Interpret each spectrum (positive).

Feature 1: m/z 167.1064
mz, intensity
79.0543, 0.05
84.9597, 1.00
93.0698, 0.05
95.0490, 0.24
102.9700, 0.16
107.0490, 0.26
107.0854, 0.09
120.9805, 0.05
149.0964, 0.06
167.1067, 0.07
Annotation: The ion is C10H15O2+. Much of the strong signal is not assigned to this ion. Elutes at 3.4 min.

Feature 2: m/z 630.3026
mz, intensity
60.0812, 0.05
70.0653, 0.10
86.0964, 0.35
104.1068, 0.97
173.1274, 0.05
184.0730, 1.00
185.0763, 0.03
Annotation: By mass alone: 104.1068 C5H14NO+, 86.0964 C5H12N+, 70.0653 C4H8N+. Formula: undetermined. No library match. Elutes at 3.4 min.

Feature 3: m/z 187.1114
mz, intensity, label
79.0547, 0.04, C6H7+ loss of C7H8O
81.0333, 0.04, C5H5O+ loss of C8H10
83.0856, 0.06, C6H11+ loss of C7H4O
88.0214, 0.35, 
91.0541, 0.06, C7H7+ loss of C6H8O
93.0703, 0.04, C7H9+ loss of C6H6O
105.0695, 0.05, C8H9+ loss of C5H6O
117.0698, 0.21, C9H9+ loss of C4H6O
131.0491, 0.07, C9H7O+ loss of C4H8
131.0854, 0.29, C10H11+ loss of C3H4O
141.0694, 0.12, C11H9+ loss of C2H6O
143.0854, 0.17, C11H11+ loss of C2H4O
145.0648, 0.26, C10H9O+ loss of C3H6
145.1011, 0.21, C11H13+ loss of C2H2O
159.0800, 0.25, C11H11O+ loss of C2H4
159.1169, 0.22, C12H15+ loss of CO
169.1011, 0.15, C13H13+ loss of H2O
187.1115, 1.00, precursor
Annotation: The ion is C13H15O+. Elutes at 3.5 min.

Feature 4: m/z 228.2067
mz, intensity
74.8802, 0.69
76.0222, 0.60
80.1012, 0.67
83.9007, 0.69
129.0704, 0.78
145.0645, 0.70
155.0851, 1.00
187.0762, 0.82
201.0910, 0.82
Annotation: Best ion formula, uncertain: C12H26N3O+. This scan alone may not settle the call. Elutes at 3.4 min.

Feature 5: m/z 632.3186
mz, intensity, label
60.0810, 0.03, 
86.0965, 0.19, C5H12N+
104.1067, 0.66, C5H14NO+
124.9999, 0.03, 
184.0730, 1.00, C5H15NO4P+
185.0770, 0.03, 
Annotation: Best ion formula, uncertain: C30H51NO11P+. Another ion of the same compound would help confirm this. Elutes at 3.3 min.

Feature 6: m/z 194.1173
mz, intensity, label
58.0655, 0.17, C3H8N+ loss of C8H8O2
81.0336, 0.03, C5H5O+ loss of C6H11NO
107.0489, 0.04, C7H7O+ loss of C4H9NO
135.0438, 0.62, C8H7O2+ loss of C3H9N
135.0802, 0.03, C9H11O+ loss of C2H5NO
194.1172, 1.00, precursor
Annotation: [M]+ of C11H16NO2; best candidate, uncertain: (4-carboxyphenyl)methyl-trimethylazanium, C[N+](C)(C)Cc1ccc(C(=O)O)cc1. Elutes at 3.7 min.
Possible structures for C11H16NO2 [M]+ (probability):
- (4-carboxyphenyl)methyl-trimethylazanium, C[N+](C)(C)Cc1ccc(C(=O)O)cc1: 0.57
- (3-carboxyphenyl)methyl-trimethylazanium, C[N+](C)(C)Cc1cccc(C(=O)O)c1: 0.06
- other: 0.37

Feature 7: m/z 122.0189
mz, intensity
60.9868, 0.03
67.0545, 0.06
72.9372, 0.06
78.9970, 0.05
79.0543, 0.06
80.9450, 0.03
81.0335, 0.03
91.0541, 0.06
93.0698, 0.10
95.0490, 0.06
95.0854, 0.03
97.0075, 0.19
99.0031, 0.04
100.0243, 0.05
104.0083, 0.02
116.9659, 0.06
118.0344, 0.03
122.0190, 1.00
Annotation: Reads as magnesium adduct ion (MgC3H7O2Na+). This scan alone may not settle the call. Elutes at 3.2 min.

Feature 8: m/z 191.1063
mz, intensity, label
55.0182, 0.09, C3H3O+ loss of C9H12O
57.0340, 0.12, C3H5O+ loss of C9H10O
81.0336, 0.10, C5H5O+ loss of C7H10O
91.0541, 0.31, C7H7+ loss of C5H8O2
93.0695, 0.09, C7H9+ loss of C5H6O2
105.0697, 0.15, C8H9+ loss of C4H6O2
107.0487, 0.14, C7H7O+ loss of C5H8O
107.0858, 0.08, C8H11+ loss of C4H4O2
109.0641, 0.11, C7H9O+ loss of C5H6O
117.0696, 0.39, C9H9+ loss of C3H6O2
121.0279, 0.08, C7H5O2+ loss of C5H10
121.0644, 0.13, C8H9O+ loss of C4H6O
131.0854, 1.00, C10H11+ loss of C2H4O2
145.0645, 0.08, C10H9O+ loss of C2H6O
145.1013, 0.60, C11H13+ loss of CH2O2
149.0588, 0.10, C9H9O2+ loss of C3H6
173.0959, 0.30, C12H13O+ loss of H2O
191.1059, 0.89, precursor
Annotation: The ion is C12H15O2+. This scan alone may not settle the call. Elutes at 3.3 min.

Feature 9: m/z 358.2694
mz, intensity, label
86.0964, 1.00, C5H12N+
199.1800, 0.46, C11H23N2O+ loss of C7H13NO3
227.1752, 0.18, C12H23N2O2+ loss of C6H13NO2
245.1851, 0.07, C12H25N2O3+ loss of C6H11NO
Annotation: C18H36N3O4+; most likely C18H35N3O4 as [M+H]+. No structure assigned. Elutes at 3.3 min.
Possible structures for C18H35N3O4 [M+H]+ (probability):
- Leu-leu-leu, CC(C)CC(N)C(=O)NC(CC(C)C)C(=O)NC(CC(C)C)C(=O)O: 0.15
- Ile-Ile-Ile, CCC(C)C(N)C(=O)NC(C(=O)NC(C(=O)O)C(C)CC)C(C)CC: 0.04
- other: 0.81

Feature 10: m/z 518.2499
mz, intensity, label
56.0497, 0.04, 
70.0653, 0.06, C4H8N+
72.0810, 0.07, C4H10N+
84.0805, 0.04, 
86.0965, 0.40, C5H12N+
104.1068, 0.84, C5H14NO+
110.0711, 0.06, 
120.0804, 0.09, C8H10N+
125.0002, 0.05, C2H6O4P+
129.1021, 0.07, 
137.9799, 0.04, 
184.0731, 1.00, C5H15NO4P+
220.8878, 0.04, 
462.8404, 0.04, 
500.2387, 0.05, C24H39NO8P+ loss of H2O
Annotation: Best ion formula, uncertain: C24H41NO9P+. Likely class: Glycerophospholipids. Elutes at 3.6 min.

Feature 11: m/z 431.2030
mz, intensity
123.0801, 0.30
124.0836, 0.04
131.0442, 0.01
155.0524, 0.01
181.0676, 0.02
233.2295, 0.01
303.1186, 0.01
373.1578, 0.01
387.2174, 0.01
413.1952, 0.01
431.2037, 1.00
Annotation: By mass alone: 123.0801 C8H11O+. Candidate ion formulas, none certain: C28H31O2S+ 0.10. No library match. Elutes at 3.3 min.

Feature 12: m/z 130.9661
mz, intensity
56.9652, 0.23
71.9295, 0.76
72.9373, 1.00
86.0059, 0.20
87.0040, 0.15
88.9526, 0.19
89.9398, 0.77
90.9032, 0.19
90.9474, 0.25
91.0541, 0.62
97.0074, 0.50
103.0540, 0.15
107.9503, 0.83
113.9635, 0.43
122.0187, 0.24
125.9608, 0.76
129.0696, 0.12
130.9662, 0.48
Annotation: Reads as iron adduct ion (FeC2H5NO2+). Elutes at 3.3 min.

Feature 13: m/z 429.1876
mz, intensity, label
65.8963, 0.01, 
66.9961, 0.01, 
86.0961, 0.01, 
123.0803, 0.20, C8H11O+
143.9765, 0.01, 
181.0681, 0.02, 
203.7939, 0.01, 
213.9194, 0.01, 
288.3369, 0.01, 
327.1777, 0.01, 
343.1154, 0.02, C17H20NaO6+ loss of C5H10O
385.1577, 0.01, 
411.1841, 0.01, 
429.1877, 1.00, precursor
Annotation: Best ion formula, uncertain: C22H30NaO7+. Elutes at 3.3 min.

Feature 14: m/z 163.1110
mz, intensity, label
79.0542, 0.47, C6H7+ loss of C5H8O
80.9451, 0.27, 
81.0334, 0.14, C5H5O+ loss of C6H10
91.0541, 0.37, C7H7+ loss of C4H8O
93.0697, 0.37, C7H9+ loss of C4H6O
107.0492, 0.32, C7H7O+ loss of C4H8
107.0856, 0.31, C8H11+ loss of C3H4O
113.9635, 0.12, 
116.9662, 0.14, 
117.0695, 0.48, C9H9+ loss of C2H6O
121.0646, 0.36, C8H9O+ loss of C3H6
121.1009, 0.14, C9H13+ loss of C2H2O
135.0800, 0.26, C9H11O+ loss of C2H4
136.0757, 0.13, 
139.9819, 0.73, 
140.0295, 0.32, 
145.1009, 0.33, C11H13+ loss of H2O
163.1117, 1.00, precursor
Annotation: The ion is C11H15O+. Elutes at 3.6 min.

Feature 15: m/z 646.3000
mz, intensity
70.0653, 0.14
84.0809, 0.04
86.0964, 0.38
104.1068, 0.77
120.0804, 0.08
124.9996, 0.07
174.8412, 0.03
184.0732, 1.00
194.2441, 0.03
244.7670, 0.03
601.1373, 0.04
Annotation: By mass alone: 120.0804 C8H10N+, 104.1068 C5H14NO+, 86.0964 C5H12N+, 70.0653 C4H8N+. Candidate ion formulas, none certain: C32H49NNaO9S+ 0.45. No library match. Elutes at 3.6 min.

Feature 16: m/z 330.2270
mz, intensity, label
60.0812, 0.11, C3H10N+
63.9233, 0.05, 
67.0545, 0.21, C5H7+
75.8750, 0.04, 
85.0283, 0.22, C4H5O2+
95.0035, 0.04, 
106.9056, 0.04, 
107.0491, 0.04, C7H7O+
109.1011, 1.00, C8H13+
110.1044, 0.05, 
127.1119, 0.45, C8H15O+
144.1012, 0.05, C7H14NO2+ loss of C10H18O3
145.0508, 0.05, 
271.1524, 0.06, 
330.2272, 0.88, precursor
Annotation: C17H32NO5+; most likely C17H31NO5 as [M+H]+. No structure assigned. Elutes at 3.5 min.

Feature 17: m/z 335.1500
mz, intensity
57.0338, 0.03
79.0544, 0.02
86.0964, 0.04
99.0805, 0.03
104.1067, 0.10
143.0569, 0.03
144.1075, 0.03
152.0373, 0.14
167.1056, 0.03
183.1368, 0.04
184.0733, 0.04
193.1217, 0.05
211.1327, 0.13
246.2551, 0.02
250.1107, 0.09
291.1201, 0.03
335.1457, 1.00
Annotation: By mass alone: 104.1067 C5H14NO+, 99.0805 C6H11O+, 86.0964 C5H12N+, 79.0544 C6H7+, 57.0338 C3H5O+. Formula: undetermined. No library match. Elutes at 3.3 min.

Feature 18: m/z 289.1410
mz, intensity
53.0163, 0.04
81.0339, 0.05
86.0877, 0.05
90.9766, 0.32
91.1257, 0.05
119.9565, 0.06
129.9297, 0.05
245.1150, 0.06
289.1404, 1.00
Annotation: Best ion formula, uncertain: C15H22NaO4+. This scan alone may not settle the call. Elutes at 3.6 min.

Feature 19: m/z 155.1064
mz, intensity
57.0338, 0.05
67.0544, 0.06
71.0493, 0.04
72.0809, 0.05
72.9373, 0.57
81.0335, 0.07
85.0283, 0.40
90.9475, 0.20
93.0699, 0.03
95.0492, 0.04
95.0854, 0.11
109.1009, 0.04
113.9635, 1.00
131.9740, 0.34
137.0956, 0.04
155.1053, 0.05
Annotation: C9H15O2+; most likely C9H14O2 as [M+H]+. No structure assigned. Much of the strong signal is not assigned to this ion. Elutes at 3.5 min.

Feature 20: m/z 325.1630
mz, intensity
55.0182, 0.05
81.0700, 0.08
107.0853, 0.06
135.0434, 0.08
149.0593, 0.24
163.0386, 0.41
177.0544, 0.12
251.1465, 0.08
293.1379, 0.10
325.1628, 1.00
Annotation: Precursor loses CH4O to 293.1379. By mass alone: 107.0853 C8H11+, 81.0700 C6H9+, 55.0182 C3H3O+. Candidate ion formulas, none certain: C17H25O6+ 0.48. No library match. Elutes at 3.4 min.

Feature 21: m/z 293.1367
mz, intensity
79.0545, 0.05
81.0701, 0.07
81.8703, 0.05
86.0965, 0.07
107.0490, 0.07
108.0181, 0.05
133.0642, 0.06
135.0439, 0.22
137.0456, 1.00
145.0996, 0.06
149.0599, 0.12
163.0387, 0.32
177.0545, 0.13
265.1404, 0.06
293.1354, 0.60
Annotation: By mass alone: 137.0456 C5H5N4O+, 107.0490 C7H7O+, 86.0965 C5H12N+, 81.0701 C6H9+, 79.0545 C6H7+. Formula: undetermined. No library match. Elutes at 3.3 min.

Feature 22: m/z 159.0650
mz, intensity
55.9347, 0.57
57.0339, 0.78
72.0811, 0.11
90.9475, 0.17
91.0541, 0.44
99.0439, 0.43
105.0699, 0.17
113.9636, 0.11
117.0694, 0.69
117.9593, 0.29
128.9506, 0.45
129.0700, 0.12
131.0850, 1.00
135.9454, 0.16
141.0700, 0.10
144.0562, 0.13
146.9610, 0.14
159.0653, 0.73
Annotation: The ion is C7H11O4+. This scan alone may not settle the call. Elutes at 3.7 min.

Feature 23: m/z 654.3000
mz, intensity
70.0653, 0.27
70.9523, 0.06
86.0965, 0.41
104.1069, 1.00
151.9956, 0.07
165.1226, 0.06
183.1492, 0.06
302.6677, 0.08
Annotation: By mass alone: 165.1226 C6H17N2O3+, 104.1069 C5H14NO+, 86.0965 C5H12N+, 70.0653 C4H8N+. Candidate ion formulas, none certain: C34H44N3O10+ 0.17. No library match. Elutes at 3.4 min.

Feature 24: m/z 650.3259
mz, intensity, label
64.9507, 0.04, 
70.0652, 0.10, C4H8N+
86.0963, 0.21, C5H12N+
104.1068, 0.87, C5H14NO+
112.8695, 0.04, 
124.9994, 0.05, C2H6O4P+
184.0730, 1.00, C5H15NO4P+
185.0769, 0.07, 
215.9817, 0.04, 
225.7809, 0.04, 
625.6598, 0.05, 
Annotation: Best ion formula, uncertain: C30H53NO12P+. Elutes at 3.2 min.

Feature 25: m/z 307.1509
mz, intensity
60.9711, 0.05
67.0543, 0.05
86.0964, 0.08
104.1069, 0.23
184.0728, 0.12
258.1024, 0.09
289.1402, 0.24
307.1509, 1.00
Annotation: Precursor loses H2O to 289.1402. By mass alone: 104.1069 C5H14NO+, 86.0964 C5H12N+, 67.0543 C5H7+. Formula: undetermined. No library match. Elutes at 3.4 min.

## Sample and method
Species: Mus musculus
Instrument: Q Exactive
Preparation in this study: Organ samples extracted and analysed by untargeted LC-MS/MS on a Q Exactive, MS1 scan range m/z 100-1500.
Sex: female
Material: heart
Data set: ABX 3D Mouse Plates 22-28
